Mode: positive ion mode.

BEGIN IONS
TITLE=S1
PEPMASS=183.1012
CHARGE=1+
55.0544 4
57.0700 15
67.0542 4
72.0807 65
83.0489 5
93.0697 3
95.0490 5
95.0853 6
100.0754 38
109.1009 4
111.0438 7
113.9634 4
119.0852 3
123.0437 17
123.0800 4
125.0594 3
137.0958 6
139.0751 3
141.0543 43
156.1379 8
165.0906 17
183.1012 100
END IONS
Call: Composition C10H15O3+; not identified further. tR 3.7 min.

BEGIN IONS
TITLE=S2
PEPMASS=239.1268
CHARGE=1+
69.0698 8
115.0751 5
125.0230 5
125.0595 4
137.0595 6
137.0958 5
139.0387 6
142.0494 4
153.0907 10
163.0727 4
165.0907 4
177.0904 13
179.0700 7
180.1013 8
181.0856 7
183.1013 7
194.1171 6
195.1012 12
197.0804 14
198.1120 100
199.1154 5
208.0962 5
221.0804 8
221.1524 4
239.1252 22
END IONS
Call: Composition C13H19O4+; not identified further. A better scan would help confirm this. tR 3.7 min.

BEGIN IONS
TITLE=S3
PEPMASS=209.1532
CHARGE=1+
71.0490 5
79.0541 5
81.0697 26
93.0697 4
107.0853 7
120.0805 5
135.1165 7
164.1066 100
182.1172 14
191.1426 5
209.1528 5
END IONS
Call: Composition C13H21O2+; not identified further. Much of the strong signal is not assigned to this ion. tR 3.8 min.

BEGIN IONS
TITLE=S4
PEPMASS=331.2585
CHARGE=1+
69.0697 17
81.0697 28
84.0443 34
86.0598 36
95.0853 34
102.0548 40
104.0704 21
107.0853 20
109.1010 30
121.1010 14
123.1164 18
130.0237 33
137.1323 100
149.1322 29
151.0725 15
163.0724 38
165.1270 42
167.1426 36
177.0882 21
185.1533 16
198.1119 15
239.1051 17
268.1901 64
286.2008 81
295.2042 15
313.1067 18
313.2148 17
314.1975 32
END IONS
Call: Mass differences fit C2H7N to 286.2008. By mass alone: 167.1426 C11H19O+, 165.1270 C11H17O+, 149.1322 C11H17+, 137.1323 C10H17+, 109.1010 C8H13+, 107.0853 C8H11+, 104.0704 C4H10NO2+, 102.0548 C4H8NO2+, 95.0853 C7H11+, 86.0598 C4H8NO+, 84.0443 C4H6NO+, 81.0697 C6H9+, 69.0697 C5H9+. Tentative formulas, best first: C17H35N2O4+ (78% of fragment height). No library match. tR 3.9 min.

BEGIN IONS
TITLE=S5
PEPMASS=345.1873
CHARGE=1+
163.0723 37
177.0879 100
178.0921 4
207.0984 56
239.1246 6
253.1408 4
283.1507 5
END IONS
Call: Ion formula probably C13H25N6O5+. Another ion of the same compound would help confirm this. tR 4.0 min.
Annotated peaks: m/z 163.0723 C6H7N6+; m/z 177.0879 C7H9N6+; m/z 239.1246 C9H15N6O2+; m/z 253.1408 C10H17N6O2+ loss of C3H8O3; m/z 283.1507 C11H19N6O3+ loss of C2H6O2

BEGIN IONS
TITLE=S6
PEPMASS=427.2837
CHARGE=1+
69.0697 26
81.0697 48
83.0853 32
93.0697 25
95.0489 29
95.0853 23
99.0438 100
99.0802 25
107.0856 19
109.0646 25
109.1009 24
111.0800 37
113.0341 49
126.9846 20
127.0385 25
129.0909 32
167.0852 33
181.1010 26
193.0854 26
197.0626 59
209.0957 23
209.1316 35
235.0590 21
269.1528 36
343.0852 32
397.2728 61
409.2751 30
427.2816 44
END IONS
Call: Ion formula probably C27H39O4+. tR 4.0 min.
Annotated peaks: m/z 69.0697 C5H9+; m/z 81.0697 C6H9+; m/z 83.0853 C6H11+; m/z 93.0697 C7H9+; m/z 95.0489 C6H7O+; m/z 95.0853 C7H11+; m/z 99.0438 C5H7O2+; m/z 99.0802 C6H11O+; m/z 107.0856 C8H11+; m/z 109.0646 C7H9O+; m/z 109.1009 C8H13+; m/z 111.0800 C7H11O+; m/z 127.0385 C6H7O3+; m/z 129.0909 C7H13O2+; m/z 167.0852 C13H11+; m/z 181.1010 C14H13+; m/z 193.0854 C11H13O3+; m/z 209.0957 C15H13O+; m/z 209.1316 C16H17+; m/z 269.1528 C18H21O2+; m/z 397.2728 C26H37O3+ loss of CH2O; m/z 427.2816 C27H39O4+ precursor

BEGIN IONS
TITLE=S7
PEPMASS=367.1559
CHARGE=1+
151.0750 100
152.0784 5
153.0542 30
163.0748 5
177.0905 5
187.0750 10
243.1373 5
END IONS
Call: Tentative formulas, best first: C19H27O5S+ (83% of fragment height). If C19H27O5S+: fragments: 243.1373 C16H19O2+, 187.0750 C12H11O2+, 177.0905 C11H13O2+, 163.0748 C10H11O2+, 153.0542 C8H9O3+, 151.0750 C9H11O2+. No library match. tR 4.0 min.

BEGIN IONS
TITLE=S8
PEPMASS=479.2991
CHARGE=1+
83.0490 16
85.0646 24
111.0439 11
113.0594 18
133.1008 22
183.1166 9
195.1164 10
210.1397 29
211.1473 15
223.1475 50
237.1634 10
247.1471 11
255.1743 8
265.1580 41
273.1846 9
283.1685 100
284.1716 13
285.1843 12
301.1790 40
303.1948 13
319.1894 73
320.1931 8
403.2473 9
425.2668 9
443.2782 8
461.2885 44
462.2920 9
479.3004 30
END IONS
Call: Likely formula C27H42O7 ([M+H]+, ion C27H43O7+). Class: Steroids and steroid derivatives. tR 4.1 min.
Annotated peaks: m/z 83.0490 C5H7O+; m/z 85.0646 C5H9O+; m/z 111.0439 C6H7O2+; m/z 113.0594 C6H9O2+; m/z 133.1008 C10H13+; m/z 183.1166 C14H15+; m/z 195.1164 C15H15+; m/z 210.1397 C16H18+•; m/z 211.1473 C16H19+; m/z 223.1475 C17H19+; m/z 237.1634 C18H21+; m/z 247.1471 C19H19+; m/z 255.1743 C18H23O+; m/z 273.1846 C18H25O2+; m/z 285.1843 C19H25O2+; m/z 301.1790 C19H25O3+; m/z 303.1948 C19H27O3+; m/z 319.1894 C19H27O4+; m/z 403.2473 C24H35O5+ loss of C3H8O2; m/z 425.2668 C27H37O4+ loss of 3 H2O; m/z 443.2782 C27H39O5+ loss of 2 H2O; m/z 461.2885 C27H41O6+ loss of H2O; m/z 479.3004 C27H43O7+ precursor

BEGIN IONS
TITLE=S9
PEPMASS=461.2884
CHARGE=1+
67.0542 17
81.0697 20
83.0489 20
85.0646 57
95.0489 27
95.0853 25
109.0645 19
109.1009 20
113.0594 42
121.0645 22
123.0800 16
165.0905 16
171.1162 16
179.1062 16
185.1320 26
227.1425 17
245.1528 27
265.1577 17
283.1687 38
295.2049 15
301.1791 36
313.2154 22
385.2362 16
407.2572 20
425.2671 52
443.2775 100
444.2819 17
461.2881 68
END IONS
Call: Composition C27H41O6+; not identified further. A better scan would help confirm this. tR 4.2 min.
Annotated peaks: m/z 67.0542 C5H7+; m/z 81.0697 C6H9+; m/z 83.0489 C5H7O+; m/z 85.0646 C5H9O+; m/z 95.0489 C6H7O+; m/z 95.0853 C7H11+; m/z 109.0645 C7H9O+; m/z 109.1009 C8H13+; m/z 113.0594 C6H9O2+; m/z 121.0645 C8H9O+; m/z 123.0800 C8H11O+; m/z 165.0905 C10H13O2+; m/z 171.1162 C13H15+; m/z 179.1062 C11H15O2+; m/z 185.1320 C14H17+; m/z 227.1425 C16H19O+; m/z 245.1528 C16H21O2+; m/z 283.1687 C19H23O2+; m/z 295.2049 C21H27O+; m/z 301.1791 C19H25O3+; m/z 313.2154 C21H29O2+; m/z 385.2362 C24H33O4+ loss of C3H8O2; m/z 407.2572 C27H35O3+ loss of 3 H2O; m/z 425.2671 C27H37O4+ loss of 2 H2O; m/z 443.2775 C27H39O5+ loss of H2O; m/z 461.2881 C27H41O6+ precursor

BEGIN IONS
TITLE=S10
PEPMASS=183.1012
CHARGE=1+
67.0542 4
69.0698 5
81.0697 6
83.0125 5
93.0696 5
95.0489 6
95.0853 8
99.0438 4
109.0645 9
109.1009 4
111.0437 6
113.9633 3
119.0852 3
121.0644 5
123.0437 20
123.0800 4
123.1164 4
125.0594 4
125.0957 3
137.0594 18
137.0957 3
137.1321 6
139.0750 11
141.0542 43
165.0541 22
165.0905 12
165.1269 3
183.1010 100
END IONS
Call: Likely formula C10H14O3 ([M+H]+, ion C10H15O3+). tR 4.2 min.
Annotated peaks: m/z 67.0542 C5H7+; m/z 69.0698 C5H9+; m/z 81.0697 C6H9+; m/z 83.0125 C4H3O2+; m/z 93.0696 C7H9+ loss of C3H6O3; m/z 95.0489 C6H7O+ loss of C4H8O2; m/z 95.0853 C7H11+ loss of C3H4O3; m/z 99.0438 C5H7O2+ loss of C5H8O; m/z 109.0645 C7H9O+ loss of C3H6O2; m/z 109.1009 C8H13+ loss of C2H2O3; m/z 111.0437 C6H7O2+ loss of C4H8O; m/z 119.0852 C9H11+ loss of CH2O2 + H2O; m/z 121.0644 C8H9O+ loss of C2H6O2; m/z 123.0437 C7H7O2+ loss of C3H8O; m/z 123.0800 C8H11O+ loss of C2H4O2; m/z 125.0594 C7H9O2+ loss of C3H6O; m/z 125.0957 C8H13O+ loss of C2H2O2; m/z 137.0594 C8H9O2+ loss of C2H6O; m/z 137.0957 C9H13O+ loss of CH2O2; m/z 139.0750 C8H11O2+ loss of C2H4O; m/z 141.0542 C7H9O3+ loss of C3H6; m/z 165.0905 C10H13O2+ loss of H2O; m/z 183.1010 C10H15O3+ precursor

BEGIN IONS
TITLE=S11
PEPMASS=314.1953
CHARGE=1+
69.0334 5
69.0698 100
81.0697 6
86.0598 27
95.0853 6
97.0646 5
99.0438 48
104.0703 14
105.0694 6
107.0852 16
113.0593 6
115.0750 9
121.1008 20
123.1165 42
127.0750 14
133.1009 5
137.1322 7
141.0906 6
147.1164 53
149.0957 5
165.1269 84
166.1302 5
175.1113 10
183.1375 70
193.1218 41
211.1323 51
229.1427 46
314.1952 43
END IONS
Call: Ion formula probably C16H28NO5+. A better scan would help confirm this. tR 4.2 min.
Annotated peaks: m/z 69.0334 C4H5O+; m/z 69.0698 C5H9+; m/z 81.0697 C6H9+; m/z 86.0598 C4H8NO+; m/z 95.0853 C7H11+; m/z 97.0646 C6H9O+; m/z 99.0438 C5H7O2+; m/z 104.0703 C4H10NO2+; m/z 105.0694 C8H9+; m/z 107.0852 C8H11+; m/z 113.0593 C6H9O2+; m/z 115.0750 C6H11O2+; m/z 127.0750 C7H11O2+; m/z 133.1009 C10H13+; m/z 137.1322 C10H17+; m/z 141.0906 C8H13O2+; m/z 147.1164 C11H15+; m/z 149.0957 C10H13O+; m/z 165.1269 C11H17O+; m/z 183.1375 C11H19O2+; m/z 193.1218 C12H17O2+; m/z 211.1323 C12H19O3+; m/z 229.1427 C12H21O4+ loss of C4H7NO; m/z 314.1952 C16H28NO5+ precursor

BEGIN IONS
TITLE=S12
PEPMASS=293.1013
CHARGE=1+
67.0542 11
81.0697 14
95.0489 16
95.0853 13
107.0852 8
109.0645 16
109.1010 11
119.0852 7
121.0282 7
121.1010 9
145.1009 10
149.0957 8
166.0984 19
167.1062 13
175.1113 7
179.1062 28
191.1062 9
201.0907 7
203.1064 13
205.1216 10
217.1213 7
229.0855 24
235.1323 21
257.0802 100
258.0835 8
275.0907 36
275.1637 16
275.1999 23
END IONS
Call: [M+H]+ of C15H16O6; a weak lead is Altenuene, COc1cc(O)c2c(c1)C1=CC(O)C(O)CC1(C)OC2=O or something close to it. tR 4.2 min.
Annotated peaks: m/z 67.0542 C5H7+; m/z 81.0697 C6H9+; m/z 95.0489 C6H7O+; m/z 95.0853 C7H11+; m/z 107.0852 C8H11+; m/z 109.0645 C7H9O+; m/z 109.1010 C8H13+; m/z 119.0852 C9H11+; m/z 121.0282 C7H5O2+; m/z 145.1009 C11H13+; m/z 149.0957 C10H13O+; m/z 166.0984 C10H14O2+•; m/z 175.1113 C12H15O+; m/z 179.1062 C11H15O2+; m/z 191.1062 C12H15O2+; m/z 201.0907 C13H13O2+ loss of C2H4O4; m/z 203.1064 C13H15O2+ loss of C2H2O4; m/z 205.1216 C13H17O2+ loss of C2O4; m/z 229.0855 C14H13O3+ loss of CH2O2 + H2O; m/z 257.0802 C15H13O4+ loss of 2 H2O; m/z 275.0907 C15H15O5+ loss of H2O
Candidates for C15H16O6 [M+H]+, with the chance of each: Altenuene, COc1cc(O)c2c(c1)C1=CC(O)C(O)CC1(C)OC2=O 46%; not listed 54%

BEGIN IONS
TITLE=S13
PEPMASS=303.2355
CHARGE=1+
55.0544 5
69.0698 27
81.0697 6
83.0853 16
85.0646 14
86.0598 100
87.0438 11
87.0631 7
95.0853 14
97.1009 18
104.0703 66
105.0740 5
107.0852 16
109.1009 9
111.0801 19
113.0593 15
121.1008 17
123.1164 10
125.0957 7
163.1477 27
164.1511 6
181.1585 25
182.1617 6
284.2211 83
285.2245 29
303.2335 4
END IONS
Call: By mass alone: 97.1009 C7H13+, 95.0853 C7H11+, 87.0438 C4H7O2+, 86.0598 C4H8NO+, 85.0646 C5H9O+, 83.0853 C6H11+, 81.0697 C6H9+, 69.0698 C5H9+. No confident formula. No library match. tR 4.3 min.

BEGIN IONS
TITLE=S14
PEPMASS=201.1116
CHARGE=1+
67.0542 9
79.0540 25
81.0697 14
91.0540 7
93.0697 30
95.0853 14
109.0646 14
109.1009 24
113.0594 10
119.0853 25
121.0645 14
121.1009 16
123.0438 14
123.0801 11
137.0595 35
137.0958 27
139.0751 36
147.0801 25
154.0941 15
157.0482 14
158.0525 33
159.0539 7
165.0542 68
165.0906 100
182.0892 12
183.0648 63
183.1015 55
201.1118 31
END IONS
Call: Likely formula C10H16O4 ([M+H]+, ion C10H17O4+). tR 4.5 min.
Annotated peaks: m/z 67.0542 C5H7+; m/z 79.0540 C6H7+; m/z 81.0697 C6H9+; m/z 91.0540 C7H7+; m/z 93.0697 C7H9+; m/z 95.0853 C7H11+; m/z 109.0646 C7H9O+ loss of C3H8O3; m/z 109.1009 C8H13+ loss of C2H4O4; m/z 113.0594 C6H9O2+ loss of C4H8O2; m/z 119.0853 C9H11+ loss of CH6O4; m/z 121.0645 C8H9O+ loss of C2H8O3; m/z 123.0438 C7H7O2+ loss of C3H10O2; m/z 123.0801 C8H11O+ loss of C2H6O3; m/z 137.0595 C8H9O2+ loss of C2H8O2; m/z 137.0958 C9H13O+ loss of CH2O2 + H2O; m/z 139.0751 C8H11O2+ loss of C2H6O2; m/z 147.0801 C10H11O+ loss of 3 H2O; m/z 157.0482 C7H9O4+ loss of C3H8; m/z 165.0906 C10H13O2+ loss of 2 H2O; m/z 183.1015 C10H15O3+ loss of H2O; m/z 201.1118 C10H17O4+ precursor

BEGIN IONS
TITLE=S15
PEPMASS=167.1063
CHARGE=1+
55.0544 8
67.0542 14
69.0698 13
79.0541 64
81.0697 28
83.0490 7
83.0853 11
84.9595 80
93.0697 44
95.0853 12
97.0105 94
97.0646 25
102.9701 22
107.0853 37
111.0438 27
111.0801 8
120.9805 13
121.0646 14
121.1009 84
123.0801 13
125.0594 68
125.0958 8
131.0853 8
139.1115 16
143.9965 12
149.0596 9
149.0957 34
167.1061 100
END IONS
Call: Likely formula C10H14O2 ([M+H]+, ion C10H15O2+). tR 4.5 min.
Annotated peaks: m/z 55.0544 C4H7+; m/z 67.0542 C5H7+; m/z 69.0698 C5H9+ loss of C5H6O2; m/z 79.0541 C6H7+ loss of C4H8O2; m/z 81.0697 C6H9+ loss of C4H6O2; m/z 83.0490 C5H7O+ loss of C5H8O; m/z 83.0853 C6H11+ loss of C4H4O2; m/z 93.0697 C7H9+ loss of C3H6O2; m/z 95.0853 C7H11+ loss of C3H4O2; m/z 97.0646 C6H9O+ loss of C4H6O; m/z 107.0853 C8H11+ loss of C2H4O2; m/z 111.0438 C6H7O2+ loss of C4H8; m/z 111.0801 C7H11O+ loss of C3H4O; m/z 121.0646 C8H9O+ loss of C2H6O; m/z 123.0801 C8H11O+ loss of C2H4O; m/z 125.0594 C7H9O2+ loss of C3H6; m/z 125.0958 C8H13O+ loss of C2H2O; m/z 131.0853 C10H11+ loss of 2 H2O; m/z 139.1115 C9H15O+ loss of CO; m/z 149.0957 C10H13O+ loss of H2O; m/z 167.1061 C10H15O2+ precursor
Candidates for C10H14O2 [M+H]+, with the chance of each: Perillic acid, C=C(C)C1CC=C(C(=O)O)CC1 20%; myrtenic acid, CC1(C)C2CC=C(C(=O)O)C1C2 6%; not listed 74%

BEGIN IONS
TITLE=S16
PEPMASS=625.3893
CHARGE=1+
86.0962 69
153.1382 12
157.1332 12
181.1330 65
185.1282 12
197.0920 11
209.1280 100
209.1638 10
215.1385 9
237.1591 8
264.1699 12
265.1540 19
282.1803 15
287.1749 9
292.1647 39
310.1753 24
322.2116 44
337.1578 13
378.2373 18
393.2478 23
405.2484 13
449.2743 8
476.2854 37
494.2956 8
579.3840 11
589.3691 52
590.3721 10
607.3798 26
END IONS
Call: Likely formula C30H52N6O8 ([M+H]+, ion C30H53N6O8+). tR 4.5 min.
Annotated peaks: m/z 86.0962 C5H12N+; m/z 153.1382 C9H17N2+; m/z 157.1332 C8H17N2O+; m/z 181.1330 C10H17N2O+; m/z 185.1282 C9H17N2O2+; m/z 197.0920 C9H13N2O3+; m/z 209.1280 C11H17N2O2+; m/z 209.1638 C12H21N2O+; m/z 215.1385 C10H19N2O3+; m/z 237.1591 C13H21N2O2+; m/z 264.1699 C14H22N3O2+; m/z 265.1540 C14H21N2O3+; m/z 282.1803 C14H24N3O3+; m/z 287.1749 C17H23N2O2+; m/z 292.1647 C15H22N3O3+; m/z 310.1753 C15H24N3O4+; m/z 322.2116 C17H28N3O3+; m/z 337.1578 C25H21O+; m/z 378.2373 C20H32N3O4+; m/z 449.2743 C23H37N4O5+; m/z 476.2854 C24H38N5O5+; m/z 494.2956 C24H40N5O6+; m/z 579.3840 C29H51N6O6+ loss of CH2O2; m/z 589.3691 C30H49N6O6+ loss of 2 H2O; m/z 607.3798 C30H51N6O7+ loss of H2O

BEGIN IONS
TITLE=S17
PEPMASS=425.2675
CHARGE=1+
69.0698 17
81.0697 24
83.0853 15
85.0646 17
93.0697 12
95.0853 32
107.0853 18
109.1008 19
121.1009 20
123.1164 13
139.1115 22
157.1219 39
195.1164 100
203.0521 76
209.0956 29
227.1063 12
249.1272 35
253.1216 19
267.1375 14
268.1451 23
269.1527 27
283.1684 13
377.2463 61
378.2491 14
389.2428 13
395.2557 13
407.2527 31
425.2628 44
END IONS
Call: Ion formula probably C27H37O4+. tR 4.5 min.
Annotated peaks: m/z 69.0698 C5H9+; m/z 81.0697 C6H9+; m/z 83.0853 C6H11+; m/z 85.0646 C5H9O+; m/z 93.0697 C7H9+; m/z 95.0853 C7H11+; m/z 107.0853 C8H11+; m/z 109.1008 C8H13+; m/z 139.1115 C9H15O+; m/z 157.1219 C9H17O2+; m/z 195.1164 C15H15+; m/z 209.0956 C15H13O+; m/z 227.1063 C15H15O2+; m/z 249.1272 C18H17O+; m/z 253.1216 C17H17O2+; m/z 267.1375 C18H19O2+; m/z 268.1451 C18H20O2+•; m/z 269.1527 C18H21O2+; m/z 283.1684 C19H23O2+; m/z 377.2463 C26H33O2+ loss of CH4O2; m/z 395.2557 C26H35O3+ loss of CH2O; m/z 425.2628 C27H37O4+ precursor

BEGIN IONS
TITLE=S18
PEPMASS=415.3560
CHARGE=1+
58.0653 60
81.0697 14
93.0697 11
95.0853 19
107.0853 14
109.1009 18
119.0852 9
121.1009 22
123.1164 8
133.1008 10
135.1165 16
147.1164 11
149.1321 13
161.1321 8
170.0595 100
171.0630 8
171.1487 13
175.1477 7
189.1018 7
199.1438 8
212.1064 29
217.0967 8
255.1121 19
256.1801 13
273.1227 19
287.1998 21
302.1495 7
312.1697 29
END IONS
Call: Composition C28H47O2+; not identified further. A better scan would help confirm this. Much of the strong signal is not assigned to this ion. tR 4.6 min.

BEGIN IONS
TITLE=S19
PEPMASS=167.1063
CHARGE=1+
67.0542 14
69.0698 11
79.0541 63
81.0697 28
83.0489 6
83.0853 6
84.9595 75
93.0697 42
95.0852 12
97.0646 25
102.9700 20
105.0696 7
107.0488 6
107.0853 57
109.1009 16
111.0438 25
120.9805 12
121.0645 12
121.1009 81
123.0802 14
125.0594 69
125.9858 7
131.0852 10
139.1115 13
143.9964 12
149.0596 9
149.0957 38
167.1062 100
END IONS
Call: Likely formula C10H14O2 ([M+H]+, ion C10H15O2+). tR 4.7 min.
Annotated peaks: m/z 67.0542 C5H7+; m/z 69.0698 C5H9+ loss of C5H6O2; m/z 79.0541 C6H7+ loss of C4H8O2; m/z 81.0697 C6H9+ loss of C4H6O2; m/z 83.0489 C5H7O+ loss of C5H8O; m/z 83.0853 C6H11+ loss of C4H4O2; m/z 93.0697 C7H9+ loss of C3H6O2; m/z 95.0852 C7H11+ loss of C3H4O2; m/z 97.0646 C6H9O+ loss of C4H6O; m/z 105.0696 C8H9+ loss of C2H6O2; m/z 107.0488 C7H7O+ loss of C3H8O; m/z 107.0853 C8H11+ loss of C2H4O2; m/z 109.1009 C8H13+ loss of C2H2O2; m/z 111.0438 C6H7O2+ loss of C4H8; m/z 121.0645 C8H9O+ loss of C2H6O; m/z 123.0802 C8H11O+ loss of C2H4O; m/z 125.0594 C7H9O2+ loss of C3H6; m/z 131.0852 C10H11+ loss of 2 H2O; m/z 139.1115 C9H15O+ loss of CO; m/z 149.0957 C10H13O+ loss of H2O; m/z 167.1062 C10H15O2+ precursor
Candidates for C10H14O2 [M+H]+, with the chance of each: Perillic acid, C=C(C)C1CC=C(C(=O)O)CC1 20%; myrtenic acid, CC1(C)C2CC=C(C(=O)O)C1C2 6%; not listed 74%

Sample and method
Source: Alternaria
Instrument: Q Exactive
Preparation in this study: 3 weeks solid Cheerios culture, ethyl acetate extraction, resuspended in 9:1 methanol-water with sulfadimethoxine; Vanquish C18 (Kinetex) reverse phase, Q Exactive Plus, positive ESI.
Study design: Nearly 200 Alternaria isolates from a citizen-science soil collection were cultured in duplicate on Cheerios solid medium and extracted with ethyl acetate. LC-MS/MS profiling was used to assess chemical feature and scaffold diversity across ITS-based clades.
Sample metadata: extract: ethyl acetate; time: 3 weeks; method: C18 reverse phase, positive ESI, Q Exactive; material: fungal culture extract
Project: Chemical and Genetic Fungal Diversity
Keywords: LCMS, ALTERNARIA
